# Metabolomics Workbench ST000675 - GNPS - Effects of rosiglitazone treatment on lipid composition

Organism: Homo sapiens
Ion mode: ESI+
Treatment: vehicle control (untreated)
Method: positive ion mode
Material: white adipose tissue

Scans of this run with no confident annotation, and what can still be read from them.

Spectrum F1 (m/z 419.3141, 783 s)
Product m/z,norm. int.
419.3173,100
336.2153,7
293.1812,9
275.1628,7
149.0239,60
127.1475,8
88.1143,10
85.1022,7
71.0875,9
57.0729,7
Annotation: Small ions: 127.1475 C9H19+, 85.1022 C6H13+.

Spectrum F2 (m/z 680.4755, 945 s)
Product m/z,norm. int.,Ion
663.4527,100,C42H64O4P+
607.4286,2,
607.3880,26,
600.4777,2,
551.3230,15,
495.2660,17,C30H40O4P+
439.2052,9,C26H32O4P+
383.1305,2,
Annotation: [M+NH4]+ of C42H63O4P; probably Tris(2,4-di-tert-butylphenyl)phosphate, CC(C)(C)c1ccc(OP(=O)(Oc2ccc(C(C)(C)C)cc2C(C)(C)C)Oc2ccc(C(C)(C)C)cc2C(C)(C)C)c(C(C)(C)C)c1 or a near isomer. Likely class: Organic phosphoric acids and derivatives.
Candidates for C42H63O4P [M+NH4]+, with the chance of each: 0.36 Tris(2,4-di-tert-butylphenyl)phosphate, CC(C)(C)c1ccc(OP(=O)(Oc2ccc(C(C)(C)C)cc2C(C)(C)C)Oc2ccc(C(C)(C)C)cc2C(C)(C)C)c(C(C)(C)C)c1; 0.04 tris(3,5-ditert-butylphenyl) phosphate, CC(C)(C)c1cc(OP(=O)(Oc2cc(C(C)(C)C)cc(C(C)(C)C)c2)Oc2cc(C(C)(C)C)cc(C(C)(C)C)c2)cc(C(C)(C)C)c1; 0.60 something else

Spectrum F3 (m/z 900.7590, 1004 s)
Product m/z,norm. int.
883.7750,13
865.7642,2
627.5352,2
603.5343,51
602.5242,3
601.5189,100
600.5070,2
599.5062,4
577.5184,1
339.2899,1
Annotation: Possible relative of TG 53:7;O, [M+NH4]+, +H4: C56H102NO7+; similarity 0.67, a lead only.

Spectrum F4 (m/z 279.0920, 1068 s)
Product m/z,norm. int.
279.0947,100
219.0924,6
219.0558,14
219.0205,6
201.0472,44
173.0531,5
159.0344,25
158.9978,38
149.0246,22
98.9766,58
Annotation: Likely metal adduct ion.

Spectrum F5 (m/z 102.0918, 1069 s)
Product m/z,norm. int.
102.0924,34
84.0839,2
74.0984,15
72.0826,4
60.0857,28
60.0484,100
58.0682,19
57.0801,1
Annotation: Tentative composition C5H12NO+.

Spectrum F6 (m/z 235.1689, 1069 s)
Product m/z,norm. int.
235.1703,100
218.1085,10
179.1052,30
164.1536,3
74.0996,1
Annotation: Composition C15H23O2+; not identified further. This scan alone may not settle the call.

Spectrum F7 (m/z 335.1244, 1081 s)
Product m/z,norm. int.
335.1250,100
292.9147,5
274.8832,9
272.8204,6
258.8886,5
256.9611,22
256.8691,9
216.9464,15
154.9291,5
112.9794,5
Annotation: Composition C19H20NaO4+; not identified further. Another ion of the same compound would help confirm this.

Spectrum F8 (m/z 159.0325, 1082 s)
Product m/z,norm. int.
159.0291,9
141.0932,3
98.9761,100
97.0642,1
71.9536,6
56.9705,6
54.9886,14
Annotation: Likely inorganic or metal-containing ion.

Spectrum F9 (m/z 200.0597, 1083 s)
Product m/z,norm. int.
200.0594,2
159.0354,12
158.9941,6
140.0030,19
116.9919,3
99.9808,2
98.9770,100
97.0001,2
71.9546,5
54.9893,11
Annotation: Probably not a sample metabolite as such: calcium adduct ion, CaC7H14NO3+.

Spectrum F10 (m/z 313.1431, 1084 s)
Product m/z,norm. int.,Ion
313.1447,71,C19H21O4+ precursor
268.9425,2,
253.0394,4,
252.9271,4,
234.9188,23,
205.0886,55,
185.1640,7,
170.1165,7,
149.0242,100,C8H5O3+
91.0540,79,C7H7+
Annotation: [M+H]+ of C19H20O4; probably Benzyl butyl phthalate, CCCCOC(=O)c1ccccc1C(=O)OCc1ccccc1 or a near isomer. Likely class: Benzene and substituted derivatives. This scan alone may not settle the call.
Candidates for C19H20O4 [M+H]+, with the chance of each: 0.80 Benzyl butyl phthalate, CCCCOC(=O)c1ccccc1C(=O)OCc1ccccc1; 0.20 something else

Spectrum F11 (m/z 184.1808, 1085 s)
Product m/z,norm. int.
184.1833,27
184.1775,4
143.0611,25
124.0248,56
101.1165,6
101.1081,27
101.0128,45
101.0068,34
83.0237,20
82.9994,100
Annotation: Small ions: 101.1081 C5H13N2+.

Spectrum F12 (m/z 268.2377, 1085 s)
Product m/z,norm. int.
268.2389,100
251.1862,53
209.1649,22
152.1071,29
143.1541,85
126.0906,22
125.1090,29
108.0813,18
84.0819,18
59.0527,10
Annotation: Losses from the precursor: C3H9N to 209.1649. Small ions: 143.1541 C8H19N2+, 108.0813 C7H10N+, 84.0819 C5H10N+.

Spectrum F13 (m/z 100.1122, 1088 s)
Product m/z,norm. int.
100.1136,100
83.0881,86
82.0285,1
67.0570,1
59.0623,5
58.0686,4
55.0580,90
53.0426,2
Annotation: Tentative composition C6H14N+. This scan alone may not settle the call.

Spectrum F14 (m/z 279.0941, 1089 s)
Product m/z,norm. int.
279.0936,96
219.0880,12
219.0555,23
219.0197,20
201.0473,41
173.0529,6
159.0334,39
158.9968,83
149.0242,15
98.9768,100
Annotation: Composition C18H16OP+; not identified further. Some main peaks are unassigned, so the spectrum may be mixed.

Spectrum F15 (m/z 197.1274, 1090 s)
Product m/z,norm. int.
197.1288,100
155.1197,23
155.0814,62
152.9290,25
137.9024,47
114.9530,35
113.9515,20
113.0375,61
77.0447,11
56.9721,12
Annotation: Tentative composition C10H17N2O2+. This spectrum alone may not be enough to confirm it.

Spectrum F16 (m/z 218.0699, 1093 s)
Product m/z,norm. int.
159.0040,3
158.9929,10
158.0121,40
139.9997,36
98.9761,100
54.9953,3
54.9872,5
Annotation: Probably not a sample metabolite as such: calcium adduct ion, CaC5H17NO4Na+.

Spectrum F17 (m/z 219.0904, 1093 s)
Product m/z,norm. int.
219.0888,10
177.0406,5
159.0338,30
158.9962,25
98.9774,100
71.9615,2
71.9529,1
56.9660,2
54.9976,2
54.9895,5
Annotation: Likely metal adduct ion.

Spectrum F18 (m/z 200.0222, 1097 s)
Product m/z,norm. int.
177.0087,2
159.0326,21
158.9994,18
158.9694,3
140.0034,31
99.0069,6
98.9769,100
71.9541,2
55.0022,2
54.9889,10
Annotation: Probably not a sample metabolite as such: calcium adduct ion, CaC6H10NO4+.

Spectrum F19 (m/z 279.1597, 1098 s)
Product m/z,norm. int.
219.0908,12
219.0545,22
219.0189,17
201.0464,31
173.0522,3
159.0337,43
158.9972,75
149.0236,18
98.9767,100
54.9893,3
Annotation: Probably not a sample metabolite as such: calcium adduct ion, CaC10H27N2O4+.

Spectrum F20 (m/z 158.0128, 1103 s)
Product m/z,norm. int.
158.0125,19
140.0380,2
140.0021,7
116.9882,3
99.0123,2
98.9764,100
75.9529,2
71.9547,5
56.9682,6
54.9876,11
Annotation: Likely inorganic or metal-containing ion.

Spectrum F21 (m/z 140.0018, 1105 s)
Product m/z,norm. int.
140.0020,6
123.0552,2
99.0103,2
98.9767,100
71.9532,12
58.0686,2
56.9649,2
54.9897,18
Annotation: Likely inorganic or metal-containing ion.

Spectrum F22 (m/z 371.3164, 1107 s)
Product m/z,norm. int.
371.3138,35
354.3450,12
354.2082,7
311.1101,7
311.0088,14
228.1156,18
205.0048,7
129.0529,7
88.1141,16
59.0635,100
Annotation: Tentative composition C22H43O4+. This spectrum alone may not be enough to confirm it. Some main peaks are unassigned, so the spectrum may be mixed.

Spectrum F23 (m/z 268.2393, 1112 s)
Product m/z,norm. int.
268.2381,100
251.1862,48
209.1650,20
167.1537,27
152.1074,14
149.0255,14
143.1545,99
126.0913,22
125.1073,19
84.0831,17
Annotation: Small ions: 143.1545 C8H19N2+, 125.1073 C7H13N2+.

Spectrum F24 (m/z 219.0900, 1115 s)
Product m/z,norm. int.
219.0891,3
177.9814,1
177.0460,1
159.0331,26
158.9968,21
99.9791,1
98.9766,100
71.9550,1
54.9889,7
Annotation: Likely metal adduct ion.

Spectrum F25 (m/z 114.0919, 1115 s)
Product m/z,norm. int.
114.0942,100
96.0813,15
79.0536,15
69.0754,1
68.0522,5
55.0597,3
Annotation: Losses from the precursor: H2O to 96.0813. Small ions: 96.0813 C6H10N+.

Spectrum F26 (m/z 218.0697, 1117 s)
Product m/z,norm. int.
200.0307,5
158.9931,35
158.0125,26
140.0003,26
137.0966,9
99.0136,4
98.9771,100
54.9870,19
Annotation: Probably not a sample metabolite as such: calcium adduct ion, CaC7H16NO4+.

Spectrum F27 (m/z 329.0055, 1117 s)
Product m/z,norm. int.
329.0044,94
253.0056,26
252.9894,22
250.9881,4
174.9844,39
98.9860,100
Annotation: Likely inorganic or metal-containing ion.

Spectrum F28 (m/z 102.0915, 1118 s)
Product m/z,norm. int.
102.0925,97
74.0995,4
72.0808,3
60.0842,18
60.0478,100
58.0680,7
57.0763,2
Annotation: Tentative composition C5H12NO+.

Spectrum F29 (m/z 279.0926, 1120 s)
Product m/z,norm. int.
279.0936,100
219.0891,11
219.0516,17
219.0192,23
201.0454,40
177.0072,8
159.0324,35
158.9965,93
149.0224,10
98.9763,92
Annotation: Composition C18H16OP+; not identified further. Some main peaks are unassigned, so the spectrum may be mixed.

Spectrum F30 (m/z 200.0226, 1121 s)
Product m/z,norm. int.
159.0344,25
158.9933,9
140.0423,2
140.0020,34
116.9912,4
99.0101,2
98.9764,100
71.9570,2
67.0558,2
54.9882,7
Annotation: Probably not a sample metabolite as such: calcium adduct ion, CaC6H10NO4+.

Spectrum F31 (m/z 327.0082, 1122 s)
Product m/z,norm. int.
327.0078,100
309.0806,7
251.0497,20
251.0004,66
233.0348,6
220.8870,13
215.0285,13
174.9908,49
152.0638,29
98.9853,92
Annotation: Tentative composition C9H19Cl3O4P+. This scan alone may not settle the call.
